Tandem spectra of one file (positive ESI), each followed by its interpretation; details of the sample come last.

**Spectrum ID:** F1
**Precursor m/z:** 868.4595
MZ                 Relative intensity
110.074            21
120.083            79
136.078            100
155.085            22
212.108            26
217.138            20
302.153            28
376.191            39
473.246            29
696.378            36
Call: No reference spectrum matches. No confident formula. RT = 274 s

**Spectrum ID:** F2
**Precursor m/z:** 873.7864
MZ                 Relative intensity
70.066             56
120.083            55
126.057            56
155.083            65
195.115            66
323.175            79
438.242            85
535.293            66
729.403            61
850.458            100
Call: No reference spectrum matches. No confident formula. Small ions: 70.066 C4H8N+. RT = 276 s

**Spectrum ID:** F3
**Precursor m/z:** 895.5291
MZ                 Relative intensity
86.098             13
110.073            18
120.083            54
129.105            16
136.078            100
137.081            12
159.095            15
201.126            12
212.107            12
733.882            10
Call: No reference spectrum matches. No confident formula. Small ions: 86.098 C5H12N+. RT = 289 s

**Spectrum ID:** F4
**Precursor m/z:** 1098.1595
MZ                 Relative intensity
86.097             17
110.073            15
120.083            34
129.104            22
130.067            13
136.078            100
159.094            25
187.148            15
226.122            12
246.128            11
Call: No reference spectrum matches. No confident formula. Small ions: 130.067 C9H8N+, 86.097 C5H12N+. RT = 298 s

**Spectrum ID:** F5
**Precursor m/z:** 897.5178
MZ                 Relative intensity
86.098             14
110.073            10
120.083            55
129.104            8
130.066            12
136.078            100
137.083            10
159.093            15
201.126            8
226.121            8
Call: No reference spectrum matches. No confident formula. Small ions: 130.066 C9H8N+, 86.098 C5H12N+. RT = 300 s

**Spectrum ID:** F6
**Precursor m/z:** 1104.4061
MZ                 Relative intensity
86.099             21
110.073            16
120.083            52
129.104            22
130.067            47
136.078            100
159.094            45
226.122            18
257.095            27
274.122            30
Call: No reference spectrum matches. No confident formula. Small ions: 129.104 C6H13N2O+. RT = 302 s

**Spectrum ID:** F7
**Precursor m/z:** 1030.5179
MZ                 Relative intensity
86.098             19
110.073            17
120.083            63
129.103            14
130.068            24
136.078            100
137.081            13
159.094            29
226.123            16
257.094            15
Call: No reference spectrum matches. No confident formula. Small ions: 129.103 C6H13N2O+, 86.098 C5H12N+. RT = 310 s

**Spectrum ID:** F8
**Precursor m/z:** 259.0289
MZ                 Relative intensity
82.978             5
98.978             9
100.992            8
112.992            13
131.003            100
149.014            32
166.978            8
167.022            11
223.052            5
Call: Reads as metal adduct ion. RT = 344 s

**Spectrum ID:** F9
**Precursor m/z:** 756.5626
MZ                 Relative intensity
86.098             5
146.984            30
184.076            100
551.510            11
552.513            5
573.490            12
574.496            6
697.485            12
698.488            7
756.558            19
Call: Likely formula C42H78NO8P ([M+H]+, ion C42H79NO8P+). RT = 430 s.
Assigned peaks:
  86.098: C5H12N+
  146.984: C4H4O4P+
  184.076: C12H10NO+
  573.490: C37H65O4+
  697.485: C39H70O8P+ (loss of C3H9N)
  756.558: C42H79NO8P+ (precursor)

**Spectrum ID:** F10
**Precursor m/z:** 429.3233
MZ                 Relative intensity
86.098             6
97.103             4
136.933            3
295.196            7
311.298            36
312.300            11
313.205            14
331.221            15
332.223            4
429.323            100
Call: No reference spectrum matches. No confident formula. Small ions: 97.103 C7H13+, 86.098 C5H12N+. RT = 444 s

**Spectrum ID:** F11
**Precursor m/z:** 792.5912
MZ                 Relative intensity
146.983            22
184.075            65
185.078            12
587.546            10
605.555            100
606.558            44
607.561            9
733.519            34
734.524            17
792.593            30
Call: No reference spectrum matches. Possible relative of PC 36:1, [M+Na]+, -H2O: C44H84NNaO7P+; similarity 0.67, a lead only. No confident formula. Losses from the precursor: C3H9N to 733.519. RT = 472 s

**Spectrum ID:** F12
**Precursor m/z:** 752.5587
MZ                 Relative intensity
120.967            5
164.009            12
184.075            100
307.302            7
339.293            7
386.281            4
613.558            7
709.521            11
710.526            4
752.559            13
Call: Likely formula C43H78NO7P ([M+H]+, ion C43H79NO7P+). Likely class: Glycerophospholipids. This scan alone may not settle the call. RT = 558 s.
Assigned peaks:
  120.967: C2H2O4P+
  307.302: C21H39O+
  386.281: C21H41NO3P+
  613.558: C41H73O3+
  709.521: C41H74O7P+ (loss of C2H5N)
  752.559: C43H79NO7P+ (precursor)

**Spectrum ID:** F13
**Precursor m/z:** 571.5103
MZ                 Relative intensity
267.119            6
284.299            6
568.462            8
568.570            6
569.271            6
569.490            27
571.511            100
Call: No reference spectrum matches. Candidate ion formulas, none certain: C38H67O3+ (43% of fragment height). RT = 627 s

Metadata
Organism or sample type: Homo sapiens
Mass spectrometer: maXis
Extract: methanol
Time: time point 3
Material: saliva
Study: SEED - Saliva Metabolomics
Repository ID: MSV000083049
